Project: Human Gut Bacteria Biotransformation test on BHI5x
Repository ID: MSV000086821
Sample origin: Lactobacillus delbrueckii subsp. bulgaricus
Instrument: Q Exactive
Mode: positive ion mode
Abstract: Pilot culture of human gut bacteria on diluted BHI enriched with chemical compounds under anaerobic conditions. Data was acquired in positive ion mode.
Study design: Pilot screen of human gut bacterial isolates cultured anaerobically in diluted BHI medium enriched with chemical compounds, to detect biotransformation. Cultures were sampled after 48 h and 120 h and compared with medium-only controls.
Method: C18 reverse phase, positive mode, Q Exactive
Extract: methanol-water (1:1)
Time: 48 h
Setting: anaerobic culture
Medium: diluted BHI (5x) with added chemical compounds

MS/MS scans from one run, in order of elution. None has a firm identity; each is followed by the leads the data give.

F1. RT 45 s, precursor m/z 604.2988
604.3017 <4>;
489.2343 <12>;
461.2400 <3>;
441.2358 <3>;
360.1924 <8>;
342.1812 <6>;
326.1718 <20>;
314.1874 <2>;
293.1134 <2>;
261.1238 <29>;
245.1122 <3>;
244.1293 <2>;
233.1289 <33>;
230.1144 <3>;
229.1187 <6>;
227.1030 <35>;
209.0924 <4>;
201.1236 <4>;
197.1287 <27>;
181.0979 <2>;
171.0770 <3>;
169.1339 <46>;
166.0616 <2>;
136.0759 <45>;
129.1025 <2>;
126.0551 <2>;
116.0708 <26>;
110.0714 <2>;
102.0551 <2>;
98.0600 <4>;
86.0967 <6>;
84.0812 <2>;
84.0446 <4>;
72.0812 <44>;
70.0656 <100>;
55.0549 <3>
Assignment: Tentatively beta-casochemotide-1, CC(C)C(NC(=O)C1CCCN1C(=O)C(N)Cc1ccc(O)cc1)C(=O)NC(CCC(=O)O)C(=O)N1CCCC1C(=O)O or a related isomer (C29H41N5O9, [M+H]+). Class: Polypeptides.
Peak assignments: 70.0656 = C4H8N+; 72.0812 = C4H10N+; 86.0967 = C5H12N+; 116.0708 = C5H10NO2+; 136.0759 = C8H10NO+; 169.1339 = C9H17N2O+; 197.1287 = C10H17N2O2+; 201.1236 = C9H17N2O3+; 227.1030 = C10H15N2O4+; 229.1187 = C10H17N2O4+; 233.1289 = C13H17N2O2+; 261.1238 = C14H17N2O3+; 326.1718 = C15H24N3O5+; 342.1812 = C19H24N3O3+; 360.1924 = C19H26N3O4+; 489.2343 = C24H33N4O7+; 604.3017 = precursor
Possible structures for C29H41N5O9 [M+H]+ (probability): beta-casochemotide-1, CC(C)C(NC(=O)C1CCCN1C(=O)C(N)Cc1ccc(O)cc1)C(=O)NC(CCC(=O)O)C(=O)N1CCCC1C(=O)O: 45%; something else: 55%

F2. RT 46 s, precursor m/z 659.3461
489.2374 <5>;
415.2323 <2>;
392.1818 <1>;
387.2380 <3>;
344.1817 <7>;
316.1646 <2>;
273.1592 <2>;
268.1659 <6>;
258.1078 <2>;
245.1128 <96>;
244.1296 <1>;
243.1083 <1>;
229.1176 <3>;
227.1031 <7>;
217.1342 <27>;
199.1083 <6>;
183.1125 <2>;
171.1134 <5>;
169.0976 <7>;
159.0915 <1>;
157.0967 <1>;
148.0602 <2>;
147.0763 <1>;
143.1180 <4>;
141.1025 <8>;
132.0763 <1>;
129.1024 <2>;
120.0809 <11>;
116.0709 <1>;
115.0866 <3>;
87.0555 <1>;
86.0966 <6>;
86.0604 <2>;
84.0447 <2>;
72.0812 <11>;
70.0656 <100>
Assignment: Low-mass fragments fit 169.0976 C8H13N2O2+, 141.1025 C7H13N2O+, 120.0809 C8H10N+, 86.0966 C5H12N+, 72.0812 C4H10N+, 70.0656 C4H8N+.

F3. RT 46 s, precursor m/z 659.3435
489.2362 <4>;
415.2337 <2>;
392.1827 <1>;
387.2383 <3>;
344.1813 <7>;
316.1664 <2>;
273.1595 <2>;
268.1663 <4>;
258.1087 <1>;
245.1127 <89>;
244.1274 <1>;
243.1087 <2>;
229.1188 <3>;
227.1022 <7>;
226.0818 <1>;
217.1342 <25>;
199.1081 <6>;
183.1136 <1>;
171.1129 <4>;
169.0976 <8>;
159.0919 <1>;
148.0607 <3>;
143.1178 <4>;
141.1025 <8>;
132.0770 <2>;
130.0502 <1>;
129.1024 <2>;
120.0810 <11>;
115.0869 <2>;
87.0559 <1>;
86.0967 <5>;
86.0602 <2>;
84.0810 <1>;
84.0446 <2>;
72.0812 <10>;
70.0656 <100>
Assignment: Ion C32H47N6O9+, likely [M+H]+ of C32H46N6O9; structure open. A better scan would help confirm this.
Peak assignments: 70.0656 = C4H8N+; 72.0812 = C4H10N+; 86.0967 = C5H12N+; 120.0810 = C8H10N+; 141.1025 = C7H13N2O+; 169.0976 = C8H13N2O2+; 171.1129 = C8H15N2O2+; 199.1081 = C9H15N2O3+; 217.1342 = C13H17N2O+; 227.1022 = C10H15N2O4+; 245.1127 = C10H17N2O5+; 344.1813 = C15H26N3O6+
Possible structures for C32H46N6O9 [M+H]+ (probability): CC(NC(=O)C(N)C(C)C)C(=O)N1CCCC1C(=O)NC(Cc1ccccc1)C(=O)N1CCCC1C(=O)NC(CCC(=O)O)C(=O)O: 45%; something else: 55%
